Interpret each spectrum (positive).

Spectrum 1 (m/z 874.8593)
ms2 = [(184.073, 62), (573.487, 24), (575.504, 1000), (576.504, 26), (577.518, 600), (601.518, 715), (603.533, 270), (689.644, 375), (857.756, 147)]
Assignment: Best ion formula, uncertain: C57H112NO4+. Another ion of the same compound would help confirm this. Observed at 694 s.

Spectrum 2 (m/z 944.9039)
ms2 = [(59.062, 98), (88.112, 103), (601.520, 151), (645.617, 561, "C43H81O3+"), (647.634, 1000, "C43H83O3+"), (671.638, 113, "C45H83O3+"), (884.785, 76), (886.718, 138), (927.879, 160, "C61H115O5+ (loss of NH3)"), (928.018, 111)]
Assignment: Best ion formula, uncertain: C61H118NO5+. Observed at 694 s.

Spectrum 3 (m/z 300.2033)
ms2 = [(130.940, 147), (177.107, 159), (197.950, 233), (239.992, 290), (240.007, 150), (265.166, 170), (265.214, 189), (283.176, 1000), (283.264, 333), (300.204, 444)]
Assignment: [M+NH4]+ of C12H26O7; best candidate, uncertain: Hexaethylene glycol, OCCOCCOCCOCCOCCOCCO. Observed at 695 s.

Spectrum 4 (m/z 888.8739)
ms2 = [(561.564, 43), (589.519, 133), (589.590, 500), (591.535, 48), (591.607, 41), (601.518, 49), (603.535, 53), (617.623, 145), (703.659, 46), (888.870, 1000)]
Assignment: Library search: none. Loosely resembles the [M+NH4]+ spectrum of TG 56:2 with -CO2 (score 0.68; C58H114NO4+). Formula: undetermined. Observed at 702 s.

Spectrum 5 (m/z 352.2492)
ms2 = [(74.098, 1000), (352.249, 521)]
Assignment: Composition C20H34NO4+; not identified further. A better scan would help confirm this. Observed at 707 s.

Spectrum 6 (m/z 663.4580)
ms2 = [(301.142, 9), (302.149, 11), (342.311, 8), (383.140, 21, "C22H24O4P+"), (439.202, 57, "C26H32O4P+"), (495.265, 199, "C30H40O4P+"), (548.480, 10), (551.329, 188, "C34H48O4P+"), (607.391, 257, "C38H56O4P+ (loss of C4H8)"), (663.454, 1000, "precursor")]
Assignment: Likely Tris(2,4-di-tert-butylphenyl)phosphate, CC(C)(C)c1ccc(OP(=O)(Oc2ccc(C(C)(C)C)cc2C(C)(C)C)Oc2ccc(C(C)(C)C)cc2C(C)(C)C)c(C(C)(C)C)c1 or a close isomer (C42H63O4P, [M+H]+). (p = 0.74). Observed at 711 s.
Possible structures for C42H63O4P [M+H]+ (probability): 0.39 Tris(2,4-di-tert-butylphenyl)phosphate, CC(C)(C)c1ccc(OP(=O)(Oc2ccc(C(C)(C)C)cc2C(C)(C)C)Oc2ccc(C(C)(C)C)cc2C(C)(C)C)c(C(C)(C)C)c1; 0.04 tris(3,5-ditert-butylphenyl) phosphate, CC(C)(C)c1cc(OP(=O)(Oc2cc(C(C)(C)C)cc(C(C)(C)C)c2)Oc2cc(C(C)(C)C)cc(C(C)(C)C)c2)cc(C(C)(C)C)c1; 0.57 not listed

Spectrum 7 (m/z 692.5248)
ms2 = [(301.141, 302, "C11H26O7P+"), (302.145, 194), (413.266, 658, "C19H42O7P+"), (414.269, 1000), (577.519, 748), (675.498, 42, "C37H72O8P+ (loss of NH3)"), (692.521, 251, "precursor")]
Assignment: Best ion formula, uncertain: C37H75NO8P+. (p = 0.82). Observed at 721 s.

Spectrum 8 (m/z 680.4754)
ms2 = [(439.203, 25), (495.266, 113, "C30H40O4P+"), (551.327, 162, "C34H48O4P+"), (607.391, 244, "C38H56O4P+ (loss of C4H11N)"), (663.453, 1000, "C42H64O4P+ (loss of NH3)"), (680.484, 462, "precursor")]
Assignment: Likely Tris(2,4-di-tert-butylphenyl)phosphate, CC(C)(C)c1ccc(OP(=O)(Oc2ccc(C(C)(C)C)cc2C(C)(C)C)Oc2ccc(C(C)(C)C)cc2C(C)(C)C)c(C(C)(C)C)c1 or a close isomer (C42H63O4P, [M+NH4]+). (p = 0.78). Observed at 723 s.
Possible structures for C42H63O4P [M+NH4]+ (probability): 0.36 Tris(2,4-di-tert-butylphenyl)phosphate, CC(C)(C)c1ccc(OP(=O)(Oc2ccc(C(C)(C)C)cc2C(C)(C)C)Oc2ccc(C(C)(C)C)cc2C(C)(C)C)c(C(C)(C)C)c1; 0.04 tris(3,5-ditert-butylphenyl) phosphate, CC(C)(C)c1cc(OP(=O)(Oc2cc(C(C)(C)C)cc(C(C)(C)C)c2)Oc2cc(C(C)(C)C)cc(C(C)(C)C)c2)cc(C(C)(C)C)c1; 0.60 not listed

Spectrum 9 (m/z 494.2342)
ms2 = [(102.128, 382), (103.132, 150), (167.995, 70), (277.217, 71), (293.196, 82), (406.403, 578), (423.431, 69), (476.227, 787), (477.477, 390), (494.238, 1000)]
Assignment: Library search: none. Formula: undetermined. Mass differences fit H2O to 476.227. Low-mass fragments fit 102.128 C6H16N+. Observed at 732 s.

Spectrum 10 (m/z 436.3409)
ms2 = [(88.113, 42), (149.023, 334, "C8H5O3+"), (167.033, 61), (261.042, 84), (279.158, 59, "C16H23O4+"), (377.127, 257), (391.283, 465, "C24H39O4+ (loss of C2H7N)"), (419.258, 51), (419.314, 69, "C26H43O4+ (loss of NH3)"), (436.343, 1000, "precursor")]
Assignment: Likely formula C26H42O4 ([M+NH4]+, ion C26H46NO4+). A better scan would help confirm this. (p = 0.88). Observed at 738 s.

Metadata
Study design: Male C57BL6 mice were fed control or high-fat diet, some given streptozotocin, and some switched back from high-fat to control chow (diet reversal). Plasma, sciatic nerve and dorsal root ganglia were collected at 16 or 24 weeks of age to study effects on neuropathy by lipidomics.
Sample metadata: run type: pooled QC
Title: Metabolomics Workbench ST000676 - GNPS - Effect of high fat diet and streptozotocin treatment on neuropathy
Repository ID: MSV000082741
